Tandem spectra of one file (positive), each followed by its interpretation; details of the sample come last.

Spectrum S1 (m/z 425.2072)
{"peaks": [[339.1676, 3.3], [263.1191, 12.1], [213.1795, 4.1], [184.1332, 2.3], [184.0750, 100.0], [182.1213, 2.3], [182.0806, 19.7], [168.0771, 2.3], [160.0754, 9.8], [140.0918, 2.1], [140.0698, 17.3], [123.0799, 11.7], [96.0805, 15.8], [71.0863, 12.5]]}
Fragments with one fitting formula: 96.0805 C6H10N+, 71.0863 C5H11+. tR 997 s.

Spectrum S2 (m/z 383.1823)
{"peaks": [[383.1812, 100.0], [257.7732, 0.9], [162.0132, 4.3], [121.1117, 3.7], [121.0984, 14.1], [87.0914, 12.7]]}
Ion formula probably C21H28NaO5+. This scan alone may not settle the call. tR 1082 s.

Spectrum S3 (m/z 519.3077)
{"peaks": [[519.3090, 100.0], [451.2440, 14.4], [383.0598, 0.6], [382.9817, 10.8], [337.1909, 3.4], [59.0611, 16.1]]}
Precursor loses C5H8 to 451.2440. Fragments with one fitting formula: 59.0611 C2H7N2+. tR 1083 s.

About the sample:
Organism: Aspergillus section Flavi
Instrument: Agilent Quadrupole Time-of-Flight LC/MS
Material: agar culture plugs
Extract: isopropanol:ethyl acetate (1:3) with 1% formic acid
Time: 7 days
Medium: Czapek yeast agar (CYA)
Data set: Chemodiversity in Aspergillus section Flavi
